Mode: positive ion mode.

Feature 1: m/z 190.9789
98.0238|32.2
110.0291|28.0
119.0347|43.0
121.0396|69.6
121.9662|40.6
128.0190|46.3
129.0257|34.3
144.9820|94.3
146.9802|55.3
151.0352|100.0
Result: Unassigned. tR 3.3 min.

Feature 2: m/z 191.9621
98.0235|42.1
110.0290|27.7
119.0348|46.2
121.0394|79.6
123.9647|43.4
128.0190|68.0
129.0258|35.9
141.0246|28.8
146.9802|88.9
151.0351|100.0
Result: Unknown. tR 3.3 min.

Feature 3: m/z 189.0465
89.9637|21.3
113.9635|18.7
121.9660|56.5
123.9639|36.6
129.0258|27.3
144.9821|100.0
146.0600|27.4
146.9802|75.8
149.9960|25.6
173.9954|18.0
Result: Losses from the precursor: C2H4O2 to 129.0258. tR 3.3 min.

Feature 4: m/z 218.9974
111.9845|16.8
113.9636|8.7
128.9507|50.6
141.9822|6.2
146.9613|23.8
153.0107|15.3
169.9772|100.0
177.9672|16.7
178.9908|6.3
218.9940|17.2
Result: Likely inorganic or metal-containing ion. Estimated probability 0.65. tR 3.4 min.

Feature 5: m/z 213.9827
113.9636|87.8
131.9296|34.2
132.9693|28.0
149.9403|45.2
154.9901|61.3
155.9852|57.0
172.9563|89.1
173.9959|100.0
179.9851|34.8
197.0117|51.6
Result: Likely inorganic or metal-containing ion. Estimated probability 0.80. tR 3.4 min.

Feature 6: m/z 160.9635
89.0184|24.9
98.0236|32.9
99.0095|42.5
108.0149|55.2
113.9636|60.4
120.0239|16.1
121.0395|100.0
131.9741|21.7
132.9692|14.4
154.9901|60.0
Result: Losses from the precursor: CO to 132.9692. tR 3.4 min.

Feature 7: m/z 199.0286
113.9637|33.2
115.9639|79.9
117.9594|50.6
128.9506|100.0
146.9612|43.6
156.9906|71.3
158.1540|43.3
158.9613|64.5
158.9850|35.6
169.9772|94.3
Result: Likely inorganic or metal-containing ion. Estimated probability 0.80. tR 3.5 min.

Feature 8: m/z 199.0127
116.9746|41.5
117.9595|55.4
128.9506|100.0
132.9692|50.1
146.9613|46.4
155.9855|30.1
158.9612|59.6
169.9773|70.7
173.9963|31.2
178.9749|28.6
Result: Likely inorganic or metal-containing ion. Estimated probability 0.65. tR 3.5 min.

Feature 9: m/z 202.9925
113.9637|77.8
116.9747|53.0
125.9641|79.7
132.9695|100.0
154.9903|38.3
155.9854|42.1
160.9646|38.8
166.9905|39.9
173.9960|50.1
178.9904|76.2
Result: Likely inorganic or metal-containing ion. Estimated probability 0.80. tR 3.5 min.

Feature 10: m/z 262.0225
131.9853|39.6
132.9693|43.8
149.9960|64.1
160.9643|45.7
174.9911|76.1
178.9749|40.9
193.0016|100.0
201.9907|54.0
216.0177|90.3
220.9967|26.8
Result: Losses from the precursor: CH2O2 to 216.0177. Tentative formulas, best first: C8H9ClN3O5+ (96% of fragment height). The first would be C8H8ClN3O5 as [M+H]+. Assuming C8H9ClN3O5+: main product ions: 220.9967 C6H6ClN2O5+, 216.0177 C7H7ClN3O3+, 201.9907 C7H5ClNO4+, 193.0016 C5H6ClN2O4+, 178.9749 C5H4ClO5+, 174.9911 C5H4ClN2O3+, 160.9643 C5H2ClO4+, 149.9960 C4H5ClNO3+, 132.9693 C4H2ClO3+, 131.9853 C4H3ClNO2+. tR 3.6 min.

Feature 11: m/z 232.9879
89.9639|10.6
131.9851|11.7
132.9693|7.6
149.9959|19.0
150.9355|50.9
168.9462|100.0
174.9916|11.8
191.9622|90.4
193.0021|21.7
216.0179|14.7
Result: Likely inorganic or metal-containing ion. Estimated probability 0.80. tR 3.7 min.

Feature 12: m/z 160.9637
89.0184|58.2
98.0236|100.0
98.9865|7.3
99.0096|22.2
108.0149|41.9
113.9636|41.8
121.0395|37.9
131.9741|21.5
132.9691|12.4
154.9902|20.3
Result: Losses from the precursor: CO to 132.9691. tR 3.8 min.

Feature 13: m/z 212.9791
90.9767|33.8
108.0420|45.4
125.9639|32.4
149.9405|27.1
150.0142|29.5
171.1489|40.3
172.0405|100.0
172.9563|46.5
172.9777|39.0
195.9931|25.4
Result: Unknown. tR 4.5 min.

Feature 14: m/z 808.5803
86.0963|48.4 = C5H12N+
146.9816|100.0 = C2H5NaO4P+
152.2009|7.1
184.0734|10.7
456.1653|7.2
625.5157|33.1
748.5527|8.1
749.5117|29.0 = C41H75NaO8P+ (C3H9N lost)
750.5092|8.2
808.5761|43.1 = precursor
Result: Likely formula C44H84NO8P ([M+Na]+, ion C44H84NNaO8P+). Likely class: Glycerophospholipids. Estimated probability 0.71. tR 5.4 min.

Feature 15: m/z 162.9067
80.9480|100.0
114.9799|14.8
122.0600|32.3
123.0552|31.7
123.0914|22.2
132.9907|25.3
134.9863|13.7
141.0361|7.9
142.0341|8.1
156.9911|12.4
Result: No annotation. tR 5.9 min.

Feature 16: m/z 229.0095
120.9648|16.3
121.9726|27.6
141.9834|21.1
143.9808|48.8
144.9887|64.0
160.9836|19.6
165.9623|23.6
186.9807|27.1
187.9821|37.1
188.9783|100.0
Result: Likely inorganic or metal-containing ion. Estimated probability 0.80. tR 5.9 min.

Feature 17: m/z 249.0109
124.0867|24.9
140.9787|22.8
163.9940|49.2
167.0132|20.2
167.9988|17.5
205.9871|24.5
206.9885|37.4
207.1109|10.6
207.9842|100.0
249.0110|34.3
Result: Tentative formulas, best first: C6H9N4O3S2+ (65% of fragment height). tR 6.0 min.

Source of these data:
Mass spectrometer: Q Exactive
Study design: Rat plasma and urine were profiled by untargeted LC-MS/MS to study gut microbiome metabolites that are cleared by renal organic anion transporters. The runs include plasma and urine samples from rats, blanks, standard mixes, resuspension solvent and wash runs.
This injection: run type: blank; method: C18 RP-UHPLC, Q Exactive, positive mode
Keywords: Urine, Plasma, metabolomics
